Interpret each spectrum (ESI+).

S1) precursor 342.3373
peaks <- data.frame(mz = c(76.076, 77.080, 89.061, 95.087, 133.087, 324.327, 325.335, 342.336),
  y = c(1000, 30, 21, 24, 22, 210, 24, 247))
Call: Tentatively N-(2-hydroxypropyl)octadecanamide, CCCCCCCCCCCCCCCCCC(=O)NCC(C)O or a related isomer (C21H43NO2, [M+H]+). It comes off at 5.8 min.
Candidates for C21H43NO2 [M+H]+, with the chance of each: N-(2-hydroxypropyl)octadecanamide, CCCCCCCCCCCCCCCCCC(=O)NCC(C)O (58%); not listed (42%)
Assigned peaks: 76.076 = C3H10NO+; 324.327 = C21H42NO+; 342.336 = precursor

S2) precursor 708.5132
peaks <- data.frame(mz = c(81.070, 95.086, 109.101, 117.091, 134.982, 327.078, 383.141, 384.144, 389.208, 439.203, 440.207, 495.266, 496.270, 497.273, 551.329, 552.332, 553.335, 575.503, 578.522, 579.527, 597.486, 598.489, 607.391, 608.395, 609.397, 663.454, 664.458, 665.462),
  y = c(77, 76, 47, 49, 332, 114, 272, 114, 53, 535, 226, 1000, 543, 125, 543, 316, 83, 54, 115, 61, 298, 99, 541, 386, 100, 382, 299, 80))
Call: Neutral losses: C2H7N to 663.454. Fragments with one fitting formula: 95.086 C7H11+, 81.070 C6H9+. It comes off at 5.8 min.

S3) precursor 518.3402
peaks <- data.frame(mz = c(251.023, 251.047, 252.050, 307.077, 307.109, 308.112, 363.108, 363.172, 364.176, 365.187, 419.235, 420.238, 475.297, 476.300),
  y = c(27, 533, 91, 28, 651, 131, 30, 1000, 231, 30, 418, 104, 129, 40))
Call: Best ion formula, uncertain: C30H49NO4P+. It comes off at 5.9 min.
Assigned peaks: 251.047 = C12H12O4P+; 307.109 = C16H20O4P+; 363.172 = C20H28O4P+; 419.235 = C24H36O4P+; 475.297 = C28H44O4P+

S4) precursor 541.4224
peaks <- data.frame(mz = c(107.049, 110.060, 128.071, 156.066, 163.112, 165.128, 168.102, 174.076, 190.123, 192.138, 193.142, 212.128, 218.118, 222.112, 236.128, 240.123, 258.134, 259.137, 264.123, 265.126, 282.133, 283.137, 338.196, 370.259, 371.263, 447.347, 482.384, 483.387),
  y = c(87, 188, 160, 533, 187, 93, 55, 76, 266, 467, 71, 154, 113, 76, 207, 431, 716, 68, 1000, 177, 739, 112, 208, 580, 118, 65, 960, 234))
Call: Candidate ion formulas, none certain: C30H57N2O6+ (82% of fragment height). Fragments with one fitting formula: 174.076 C7H12NO4+, 168.102 C9H14NO2+, 165.128 C11H17O+, 163.112 C11H15O+, 156.066 C7H10NO3+, 128.071 C6H10NO2+, 110.060 C6H8NO+, 107.049 C7H7O+. It comes off at 5.9 min.

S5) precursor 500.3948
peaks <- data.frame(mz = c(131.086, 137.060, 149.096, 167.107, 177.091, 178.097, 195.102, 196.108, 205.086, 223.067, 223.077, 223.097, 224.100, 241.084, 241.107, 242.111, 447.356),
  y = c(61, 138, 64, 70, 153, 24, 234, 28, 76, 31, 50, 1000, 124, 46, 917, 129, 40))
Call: Candidate ion formulas, none certain: C28H54NO6+ (69% of fragment height). Under C28H54NO6+: main product ions: 241.107 C12H17O5+, 223.097 C12H15O4+, 205.086 C12H13O3+, 195.102 C11H15O3+, 177.091 C11H13O2+, 167.107 C10H15O2+, 149.096 C10H13O+, 137.060 C8H9O2+, 131.086 C10H11+. It comes off at 5.9 min.

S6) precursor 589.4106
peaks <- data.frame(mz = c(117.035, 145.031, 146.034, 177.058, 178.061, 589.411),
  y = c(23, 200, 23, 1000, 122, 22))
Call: Best ion formula, uncertain: C35H57O7+. This spectrum alone may not be enough to confirm it. Some main peaks are unassigned, so the spectrum may be mixed. It comes off at 5.9 min.

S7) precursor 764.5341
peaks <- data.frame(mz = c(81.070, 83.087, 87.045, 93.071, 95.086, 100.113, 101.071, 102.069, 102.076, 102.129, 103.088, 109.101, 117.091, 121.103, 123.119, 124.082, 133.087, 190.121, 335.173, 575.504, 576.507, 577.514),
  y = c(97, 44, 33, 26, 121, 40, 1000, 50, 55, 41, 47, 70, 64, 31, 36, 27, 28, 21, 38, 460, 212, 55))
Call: Fragments with one fitting formula: 117.091 C6H13O2+, 109.101 C8H13+, 101.071 C4H9N2O+, 95.086 C7H11+, 81.070 C6H9+. It comes off at 5.9 min.

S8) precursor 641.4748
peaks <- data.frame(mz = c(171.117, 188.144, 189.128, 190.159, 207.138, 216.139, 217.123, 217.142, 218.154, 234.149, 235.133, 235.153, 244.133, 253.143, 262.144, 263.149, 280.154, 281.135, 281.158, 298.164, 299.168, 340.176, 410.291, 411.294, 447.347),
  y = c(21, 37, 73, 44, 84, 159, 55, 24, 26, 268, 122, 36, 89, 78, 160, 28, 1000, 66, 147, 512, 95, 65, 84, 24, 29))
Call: Best ion formula, uncertain: C35H65N2O8+. It comes off at 5.9 min.
Assigned peaks: 189.128 = C13H17O+; 190.159 = C13H20N+; 207.138 = C13H19O2+; 216.139 = C14H18NO+; 217.123 = C14H17O2+; 234.149 = C14H20NO2+; 235.133 = C14H19O3+; 244.133 = C15H18NO2+; 253.143 = C14H21O4+; 262.144 = C15H20NO3+; 280.154 = C15H22NO4+; 281.135 = C10H21N2O7+; 298.164 = C15H24NO5+; 340.176 = C17H26NO6+; 410.291 = C23H40NO5+

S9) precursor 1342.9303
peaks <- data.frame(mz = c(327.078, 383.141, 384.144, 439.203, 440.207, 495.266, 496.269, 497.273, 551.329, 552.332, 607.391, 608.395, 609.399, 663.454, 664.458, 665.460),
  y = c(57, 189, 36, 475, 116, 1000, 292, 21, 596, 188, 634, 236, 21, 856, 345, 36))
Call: Best ion formula, uncertain: C84H130NO8P2+. This ion alone may not settle the call. Some main peaks are unassigned, so the spectrum may be mixed. It comes off at 5.9 min.

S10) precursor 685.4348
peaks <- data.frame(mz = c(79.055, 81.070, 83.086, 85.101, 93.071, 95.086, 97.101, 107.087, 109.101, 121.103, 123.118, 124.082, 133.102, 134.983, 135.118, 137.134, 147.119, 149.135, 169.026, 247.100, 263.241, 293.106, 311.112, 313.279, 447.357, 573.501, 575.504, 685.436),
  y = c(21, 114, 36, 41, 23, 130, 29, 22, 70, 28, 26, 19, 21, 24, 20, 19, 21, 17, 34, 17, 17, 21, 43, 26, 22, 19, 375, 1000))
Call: Best ion formula, uncertain: C42H63NaO4P+. This ion alone may not settle the call. It comes off at 5.9 min.

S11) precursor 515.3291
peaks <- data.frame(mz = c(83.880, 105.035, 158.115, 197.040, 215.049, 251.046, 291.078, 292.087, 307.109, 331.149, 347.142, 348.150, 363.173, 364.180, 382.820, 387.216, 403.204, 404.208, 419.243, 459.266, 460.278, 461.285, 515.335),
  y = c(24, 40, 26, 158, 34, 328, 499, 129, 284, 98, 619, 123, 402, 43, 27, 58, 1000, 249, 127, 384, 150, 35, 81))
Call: Likely formula C31H47O4P ([M+H]+, ion C31H48O4P+). It comes off at 5.9 min.
Candidates for C31H47O4P [M+H]+, with the chance of each: C=C(C)OP(=O)(Oc1ccc(C(C)(C)C)cc1C(C)(C)C)Oc1ccc(C(C)(C)C)cc1C(C)(C)C (in silico) (15%); CC=COP(=O)(Oc1ccc(C(C)(C)C)cc1C(C)(C)C)Oc1ccc(C(C)(C)C)cc1C(C)(C)C (in silico) (3%); not listed (82%)
Assigned peaks: 105.035 = C7H5O+; 251.046 = C12H12O4P+; 291.078 = C15H16O4P+; 292.087 = C15H17O4P+•; 307.109 = C16H20O4P+; 347.142 = C19H24O4P+; 348.150 = C19H25O4P+•; 363.173 = C20H28O4P+; 403.204 = C23H32O4P+; 459.266 = C27H40O4P+; 515.335 = precursor

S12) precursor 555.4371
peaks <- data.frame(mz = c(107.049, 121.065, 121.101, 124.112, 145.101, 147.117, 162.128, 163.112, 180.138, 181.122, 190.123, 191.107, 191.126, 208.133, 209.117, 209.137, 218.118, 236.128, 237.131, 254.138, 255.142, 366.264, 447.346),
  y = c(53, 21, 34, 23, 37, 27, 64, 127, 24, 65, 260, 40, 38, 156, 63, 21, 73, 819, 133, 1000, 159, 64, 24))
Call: Best ion formula, uncertain: C31H59N2O6+. It comes off at 5.9 min.
Assigned peaks: 107.049 = C7H7O+; 162.128 = C11H16N+; 163.112 = C11H15O+; 181.122 = C11H17O2+; 190.123 = C12H16NO+; 191.107 = C12H15O2+; 208.133 = C12H18NO2+; 209.117 = C12H17O3+; 218.118 = C13H16NO2+; 236.128 = C13H18NO3+; 254.138 = C13H20NO4+; 366.264 = C21H36NO4+

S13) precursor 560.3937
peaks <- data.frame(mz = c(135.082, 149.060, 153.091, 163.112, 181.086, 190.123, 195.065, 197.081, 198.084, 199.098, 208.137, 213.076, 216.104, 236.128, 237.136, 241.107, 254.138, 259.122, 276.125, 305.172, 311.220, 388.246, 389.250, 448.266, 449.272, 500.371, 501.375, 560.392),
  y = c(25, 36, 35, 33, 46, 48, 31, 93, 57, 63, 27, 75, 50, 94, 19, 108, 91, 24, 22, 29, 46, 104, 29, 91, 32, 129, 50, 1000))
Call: Likely formula C31H55NO6 ([M+Na]+, ion C31H55NNaO6+). A better scan would help confirm this. It comes off at 5.9 min.
Assigned peaks: 149.060 = C9H9O2+; 153.091 = C9H13O2+; 163.112 = C11H15O+; 181.086 = C10H13O3+; 190.123 = C12H16NO+; 195.065 = C10H11O4+; 197.081 = C10H13O4+; 199.098 = C11H14NNaO+•; 213.076 = C10H13O5+; 236.128 = C13H18NO3+; 237.136 = C13H19NO3+•; 241.107 = C12H17O5+; 254.138 = C13H20NO4+; 305.172 = C16H26NaO4+; 311.220 = C16H32NaO4+; 388.246 = C21H35NNaO4+; 448.266 = C23H39NNaO6+; 500.371 = C29H51NNaO4+; 560.392 = precursor

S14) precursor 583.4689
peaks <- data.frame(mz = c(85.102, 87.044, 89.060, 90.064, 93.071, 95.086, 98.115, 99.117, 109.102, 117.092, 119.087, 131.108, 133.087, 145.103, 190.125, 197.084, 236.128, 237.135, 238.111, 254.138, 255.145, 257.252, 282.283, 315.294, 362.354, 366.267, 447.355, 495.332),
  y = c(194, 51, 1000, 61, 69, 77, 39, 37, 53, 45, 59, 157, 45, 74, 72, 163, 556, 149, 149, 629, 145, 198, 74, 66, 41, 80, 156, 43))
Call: Fragments with one fitting formula: 95.086 C7H11+, 89.060 C4H9O2+, 87.044 C4H7O2+. Possible markers: 89.060 (polyethylene glycol unit). It comes off at 5.9 min.

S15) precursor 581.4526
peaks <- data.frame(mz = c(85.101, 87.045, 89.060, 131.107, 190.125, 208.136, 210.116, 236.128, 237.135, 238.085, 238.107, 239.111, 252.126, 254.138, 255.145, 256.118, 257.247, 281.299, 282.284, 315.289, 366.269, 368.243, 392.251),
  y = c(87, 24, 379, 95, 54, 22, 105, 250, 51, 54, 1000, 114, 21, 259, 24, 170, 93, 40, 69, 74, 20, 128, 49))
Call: Candidate ion formulas, none certain: C33H61N2O6+ (80% of fragment height). If right, neutral C33H57NO6, [M+NH4]+. Under C33H61N2O6+: fragments: 368.243 C20H34NO5+, 315.289 C19H39O3+, 257.247 C16H33O2+, 256.118 C12H18NO5+, 254.138 C13H20NO4+, 238.107 C12H16NO4+, 236.128 C13H18NO3+, 131.107 C7H15O2+, 85.101 C6H13+. It comes off at 5.9 min.

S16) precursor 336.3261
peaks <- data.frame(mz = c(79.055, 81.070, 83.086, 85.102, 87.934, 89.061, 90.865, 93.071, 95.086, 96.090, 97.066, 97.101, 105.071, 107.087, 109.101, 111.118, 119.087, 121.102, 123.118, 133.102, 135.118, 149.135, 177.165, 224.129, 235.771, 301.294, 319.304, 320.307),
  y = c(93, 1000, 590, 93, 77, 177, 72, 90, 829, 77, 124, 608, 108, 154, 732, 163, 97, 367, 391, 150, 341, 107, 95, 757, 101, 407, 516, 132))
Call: Best ion formula, uncertain: C22H42NO+. A better scan would help confirm this. It comes off at 5.9 min.
Assigned peaks: 79.055 = C6H7+; 81.070 = C6H9+; 83.086 = C6H11+; 85.102 = C6H13+; 95.086 = C7H11+; 97.066 = C6H9O+; 97.101 = C7H13+; 105.071 = C8H9+; 107.087 = C8H11+; 109.101 = C8H13+; 111.118 = C8H15+; 177.165 = C13H21+

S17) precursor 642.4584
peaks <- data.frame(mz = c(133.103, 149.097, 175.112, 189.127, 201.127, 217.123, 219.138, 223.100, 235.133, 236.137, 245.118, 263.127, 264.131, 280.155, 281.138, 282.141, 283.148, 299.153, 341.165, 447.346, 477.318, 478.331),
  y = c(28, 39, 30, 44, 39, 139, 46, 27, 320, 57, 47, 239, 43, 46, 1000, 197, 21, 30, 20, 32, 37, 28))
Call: Best ion formula, uncertain: C35H64NO9+. This ion alone may not settle the call. It comes off at 6.0 min.
Assigned peaks: 189.127 = C13H17O+; 217.123 = C14H17O2+; 219.138 = C14H19O2+; 235.133 = C14H19O3+; 245.118 = C15H17O3+; 263.127 = C15H19O4+; 280.155 = C15H22NO4+; 281.138 = C15H21O5+

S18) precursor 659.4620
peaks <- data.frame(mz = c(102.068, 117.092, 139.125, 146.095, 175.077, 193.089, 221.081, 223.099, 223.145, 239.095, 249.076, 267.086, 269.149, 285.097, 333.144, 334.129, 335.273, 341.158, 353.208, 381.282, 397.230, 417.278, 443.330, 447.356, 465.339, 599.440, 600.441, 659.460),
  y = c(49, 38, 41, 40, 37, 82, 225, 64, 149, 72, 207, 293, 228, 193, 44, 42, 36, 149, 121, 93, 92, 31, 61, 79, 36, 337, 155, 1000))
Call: Best ion formula, uncertain: C36H64N2NaO7+. This spectrum alone may not be enough to confirm it. It comes off at 6.0 min.
Assigned peaks: 117.092 = C6H13O2+; 193.089 = C14H11N+•; 221.081 = C12H13O4+; 223.099 = C15H13NO+•; 239.095 = C15H13NO2+•; 249.076 = C13H13O5+; 267.086 = C13H15O6+; 285.097 = C13H17O7+; 333.144 = C17H21N2O5+; 334.129 = C17H20NO6+; 335.273 = C25H35+; 341.158 = C15H26NaO7+; 397.230 = C18H34N2NaO6+; 447.356 = C25H48N2NaO3+; 599.440 = C34H60N2NaO5+; 659.460 = precursor

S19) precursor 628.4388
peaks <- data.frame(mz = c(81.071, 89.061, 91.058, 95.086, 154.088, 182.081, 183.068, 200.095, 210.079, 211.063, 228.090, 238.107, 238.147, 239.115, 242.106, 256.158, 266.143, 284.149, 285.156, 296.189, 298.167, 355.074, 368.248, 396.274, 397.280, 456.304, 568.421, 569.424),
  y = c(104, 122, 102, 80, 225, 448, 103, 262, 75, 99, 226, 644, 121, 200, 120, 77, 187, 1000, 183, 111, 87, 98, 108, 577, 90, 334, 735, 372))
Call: Fragments with one fitting formula: 95.086 C7H11+. It comes off at 6.0 min.

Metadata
Species: Zea mays
Acquired on: Q-Exactive
Preparation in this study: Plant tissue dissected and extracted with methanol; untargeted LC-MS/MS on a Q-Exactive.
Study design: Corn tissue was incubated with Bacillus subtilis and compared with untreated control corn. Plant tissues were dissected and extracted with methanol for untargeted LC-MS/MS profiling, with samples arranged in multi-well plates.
Sample: material: corn plant tissue; treatment: untreated control; extract: methanol
Data set: Corn-Bacillus Interaction V
MassIVE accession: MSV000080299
